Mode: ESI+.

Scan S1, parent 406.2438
169.0859:1000 (C9H13O3+)
97.0651:722 (C6H9O+)
109.0650:493 (C7H9O+)
123.0806:478
99.0444:398 (C5H7O2+)
101.0600:336 (C5H9O2+)
113.0603:302 (C6H9O2+)
115.0756:224 (C6H11O2+)
111.0806:200 (C7H11O+)
125.0598:190 (C7H9O2+)
127.0753:172 (C7H11O2+)
139.0753:165 (C8H11O2+)
111.0445:162 (C6H7O2+)
95.0857:156 (C7H11+)
121.1014:155
95.0495:146 (C6H7O+)
153.0910:131 (C9H13O2+)
131.0705:127 (C6H11O3+)
Interpretation: C19H36NO8+; most likely C19H32O8 as [M+NH4]+. No structure assigned. (p = 0.89). Retention 14.0 min.

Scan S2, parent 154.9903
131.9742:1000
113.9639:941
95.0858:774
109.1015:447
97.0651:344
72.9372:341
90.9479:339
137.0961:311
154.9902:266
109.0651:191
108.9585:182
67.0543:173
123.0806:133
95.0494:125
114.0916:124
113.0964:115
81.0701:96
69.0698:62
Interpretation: Likely iron adduct ion: FeC4H7N2O+. (p = 0.92). Retention 14.1 min.

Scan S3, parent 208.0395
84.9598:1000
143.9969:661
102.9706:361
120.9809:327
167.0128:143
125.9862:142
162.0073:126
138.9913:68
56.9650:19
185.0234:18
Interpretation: Likely calcium adduct ion: CaC7H10N3O2+. (p = 0.80). Retention 14.1 min.

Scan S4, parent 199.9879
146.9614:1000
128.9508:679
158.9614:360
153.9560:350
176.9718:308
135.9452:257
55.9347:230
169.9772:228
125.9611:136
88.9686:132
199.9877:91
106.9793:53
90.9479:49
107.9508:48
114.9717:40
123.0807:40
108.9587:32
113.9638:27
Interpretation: Reads as inorganic or metal-containing ion. (p = 0.80). Retention 14.1 min.

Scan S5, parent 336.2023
101.0601:1000 (C5H9O2+)
97.0651:966 (C6H9O+)
115.0756:884 (C6H11O2+)
123.0805:756
295.1155:471
169.0861:413 (C9H13O3+)
109.0651:366 (C7H9O+)
99.0443:333 (C5H7O2+)
125.0596:280 (C7H9O2+)
95.0858:227 (C7H11+)
157.0859:217 (C8H13O3+)
111.0444:172 (C6H7O2+)
141.0906:167 (C8H13O2+)
57.0337:166 (C3H5O+)
59.0493:160 (C3H7O+)
113.0599:118 (C6H9O2+)
143.0705:112 (C7H11O3+)
55.0545:111 (C4H7+)
Interpretation: C15H30NO7+; most likely C15H26O7 as [M+NH4]+. No structure assigned. (p = 0.89). Retention 14.1 min.

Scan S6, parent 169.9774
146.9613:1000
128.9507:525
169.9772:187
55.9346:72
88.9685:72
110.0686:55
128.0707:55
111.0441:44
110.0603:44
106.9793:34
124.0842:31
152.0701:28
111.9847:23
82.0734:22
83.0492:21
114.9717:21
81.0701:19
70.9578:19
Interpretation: Reads as inorganic or metal-containing ion. (p = 0.80). Retention 14.1 min.

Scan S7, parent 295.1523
295.1521:1000 (C14H24NaO5+ precursor)
237.1098:469 (C11H18NaO4+)
123.0805:426
97.0652:183 (C6H9O+)
123.0418:153 (C5H8NaO2+)
109.1017:142 (C8H13+)
121.1014:134
99.0445:129 (C5H7O2+)
159.1166:127 (C12H15+)
195.0995:126 (C9H16NaO3+)
95.0858:120 (C7H11+)
107.0860:109 (C8H11+)
137.0958:108
179.0681:96 (C8H12NaO3+)
181.0834:93 (C8H14NaO3+)
179.1061:88 (C11H15O2+)
119.0858:88 (C9H11+)
139.0753:87 (C8H11O2+)
Interpretation: C14H24NaO5+; most likely C14H24O5 as [M+Na]+. No structure assigned. This scan alone may not settle the call. (p = 0.71). Retention 14.1 min.

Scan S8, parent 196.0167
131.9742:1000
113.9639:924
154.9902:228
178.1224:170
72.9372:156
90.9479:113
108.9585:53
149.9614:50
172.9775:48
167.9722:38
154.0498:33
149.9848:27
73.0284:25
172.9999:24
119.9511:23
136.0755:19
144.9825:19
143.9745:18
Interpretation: Reads as inorganic or metal-containing ion. (p = 0.80). Retention 14.1 min.

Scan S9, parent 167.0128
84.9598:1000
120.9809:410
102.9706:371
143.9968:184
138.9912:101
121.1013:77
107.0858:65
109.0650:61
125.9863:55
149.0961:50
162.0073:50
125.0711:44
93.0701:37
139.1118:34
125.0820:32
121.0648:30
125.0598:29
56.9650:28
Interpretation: Reads as inorganic or metal-containing ion. (p = 0.80). Retention 14.1 min.

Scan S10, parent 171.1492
171.1491:1000 (C9H19N2O+ precursor)
89.0711:642 (C3H9N2O+)
72.0444:379 (C3H6NO+)
111.0807:143 (C7H11O+)
83.0856:127 (C6H11+)
55.0545:50 (C4H7+)
93.0701:46 (C7H9+)
153.0911:42
125.0962:38 (C8H13O+)
111.0443:36
146.9615:34
107.0859:32 (C8H11+)
97.0650:32 (C6H9O+)
88.9527:31
113.0600:31
95.0494:22
139.0753:21
147.9615:20
Interpretation: Tentatively 3-Cyclohexyl-1,1-dimethylurea, CN(C)C(=O)NC1CCCCC1 or a related isomer (C9H18N2O, [M+H]+). (p = 0.54). Retention 14.1 min.
Structure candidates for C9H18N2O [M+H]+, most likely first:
  3-Cyclohexyl-1,1-dimethylurea, CN(C)C(=O)NC1CCCCC1, p=39%
  other, p=61%

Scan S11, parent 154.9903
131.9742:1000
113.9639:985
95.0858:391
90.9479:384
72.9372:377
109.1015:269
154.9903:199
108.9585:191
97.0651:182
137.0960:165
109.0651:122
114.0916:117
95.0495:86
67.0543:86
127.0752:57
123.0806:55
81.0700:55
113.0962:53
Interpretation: Likely iron adduct ion: FeC4H7N2O+. (p = 0.92). Retention 14.2 min.

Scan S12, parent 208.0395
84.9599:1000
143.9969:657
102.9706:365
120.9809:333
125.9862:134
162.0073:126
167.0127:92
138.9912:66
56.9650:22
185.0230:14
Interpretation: Likely calcium adduct ion: CaC7H10N3O2+. (p = 0.80). Retention 14.2 min.

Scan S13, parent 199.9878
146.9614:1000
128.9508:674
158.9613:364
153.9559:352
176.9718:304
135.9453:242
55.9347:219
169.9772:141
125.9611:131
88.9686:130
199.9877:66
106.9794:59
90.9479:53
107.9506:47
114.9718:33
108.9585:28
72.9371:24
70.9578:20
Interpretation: Reads as inorganic or metal-containing ion. (p = 0.80). Retention 14.2 min.

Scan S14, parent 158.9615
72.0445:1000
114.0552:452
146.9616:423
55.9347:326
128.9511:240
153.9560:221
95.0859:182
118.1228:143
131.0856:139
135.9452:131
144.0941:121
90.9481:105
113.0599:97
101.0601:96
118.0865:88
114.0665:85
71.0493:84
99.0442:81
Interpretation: Likely iron adduct ion: FeC3H5NO3+. (p = 0.97). Retention 14.2 min.

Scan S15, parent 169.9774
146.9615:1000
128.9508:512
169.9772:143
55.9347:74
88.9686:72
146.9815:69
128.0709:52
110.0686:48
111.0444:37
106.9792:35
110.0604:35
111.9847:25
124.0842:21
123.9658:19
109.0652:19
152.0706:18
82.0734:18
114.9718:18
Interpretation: Reads as inorganic or metal-containing ion. (p = 0.80). Retention 14.2 min.

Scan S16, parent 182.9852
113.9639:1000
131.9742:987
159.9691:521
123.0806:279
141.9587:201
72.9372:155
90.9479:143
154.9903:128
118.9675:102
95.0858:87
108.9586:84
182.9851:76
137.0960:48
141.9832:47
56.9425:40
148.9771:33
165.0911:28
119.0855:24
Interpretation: Reads as inorganic or metal-containing ion. This scan alone may not settle the call. (p = 0.78). Retention 14.2 min.

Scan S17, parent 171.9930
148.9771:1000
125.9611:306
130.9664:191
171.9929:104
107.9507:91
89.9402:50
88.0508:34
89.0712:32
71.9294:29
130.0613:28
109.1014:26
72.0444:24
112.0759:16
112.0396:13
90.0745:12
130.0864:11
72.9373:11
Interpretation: Reads as inorganic or metal-containing ion. (p = 0.80). Retention 14.2 min.

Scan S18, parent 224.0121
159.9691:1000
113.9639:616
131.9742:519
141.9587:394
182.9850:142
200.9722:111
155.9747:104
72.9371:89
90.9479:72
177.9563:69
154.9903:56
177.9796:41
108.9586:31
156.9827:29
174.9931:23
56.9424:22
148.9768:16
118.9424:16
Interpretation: Reads as inorganic or metal-containing ion. (p = 0.80). Retention 14.2 min.

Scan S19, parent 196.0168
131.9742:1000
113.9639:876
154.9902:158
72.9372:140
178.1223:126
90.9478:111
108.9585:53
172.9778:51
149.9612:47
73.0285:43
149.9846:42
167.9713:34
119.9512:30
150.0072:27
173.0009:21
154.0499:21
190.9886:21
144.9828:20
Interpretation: Reads as inorganic or metal-containing ion. (p = 0.80). Retention 14.2 min.

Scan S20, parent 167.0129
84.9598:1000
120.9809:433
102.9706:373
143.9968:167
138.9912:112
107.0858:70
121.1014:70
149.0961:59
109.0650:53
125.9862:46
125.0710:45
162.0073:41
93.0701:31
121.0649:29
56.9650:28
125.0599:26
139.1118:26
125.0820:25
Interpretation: Reads as inorganic or metal-containing ion. (p = 0.80). Retention 14.2 min.

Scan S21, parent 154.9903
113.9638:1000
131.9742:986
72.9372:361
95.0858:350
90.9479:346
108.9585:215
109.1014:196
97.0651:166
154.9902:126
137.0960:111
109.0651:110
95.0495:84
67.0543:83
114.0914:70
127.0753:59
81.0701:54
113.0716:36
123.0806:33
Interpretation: Likely iron adduct ion: FeC4H7N2O+. (p = 0.92). Retention 14.2 min.

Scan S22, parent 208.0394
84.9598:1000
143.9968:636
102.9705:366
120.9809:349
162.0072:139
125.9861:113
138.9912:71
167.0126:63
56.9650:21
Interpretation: Likely calcium adduct ion: CaC7H10N3O2+. (p = 0.80). Retention 14.3 min.

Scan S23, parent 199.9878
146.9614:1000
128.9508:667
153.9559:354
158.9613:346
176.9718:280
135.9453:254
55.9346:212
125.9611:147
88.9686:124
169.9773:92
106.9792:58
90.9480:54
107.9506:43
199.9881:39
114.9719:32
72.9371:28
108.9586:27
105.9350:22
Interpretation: Reads as inorganic or metal-containing ion. (p = 0.80). Retention 14.3 min.

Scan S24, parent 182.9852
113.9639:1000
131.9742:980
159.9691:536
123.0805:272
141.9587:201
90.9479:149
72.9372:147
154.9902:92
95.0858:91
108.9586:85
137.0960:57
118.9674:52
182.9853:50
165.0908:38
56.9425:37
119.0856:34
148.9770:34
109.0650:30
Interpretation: Reads as inorganic or metal-containing ion. This scan alone may not settle the call. (p = 0.77). Retention 14.3 min.

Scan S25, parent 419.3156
71.0856:1000 (C5H11+)
149.0234:792 (C8H5O3+)
85.1013:562 (C6H13+)
57.0701:432 (C4H9+)
167.0341:58 (C8H7O4+)
127.1483:45 (C9H19+)
290.6834:26
340.6890:23
139.9689:22
193.1017:21
Interpretation: C26H43O4+; most likely C26H42O4 as [M+H]+. No structure assigned. (p = 0.98). Retention 14.3 min.
Structure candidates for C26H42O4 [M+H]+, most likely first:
  Diisononyl phthalate, CC(C)CCCCCCOC(=O)c1ccccc1C(=O)OCCCCCCC(C)C, p=30%
  Bis(3,5,5-trimethylhexyl) phthalate, CC(CCOC(=O)c1ccccc1C(=O)OCCC(C)CC(C)(C)C)CC(C)(C)C, p=5%
  bis(2,4-dimethylheptyl) benzene-1,2-dicarboxylate, CCCC(C)CC(C)COC(=O)c1ccccc1C(=O)OCC(C)CC(C)CCC, p=3%
  other, p=62%

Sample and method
Listed for the study as a whole: environmental samples, Synechococcus
Instrument: Q Exactive
Sample metadata: method: positive mode, Q Exactive, MS2 DDA; material: marine DOM extract with 15 ug/mL algae extract added
Title: DOM LCMS Interlab Ring Trial - Lab 2
Keywords: Interlab DOM LCMS ring trial
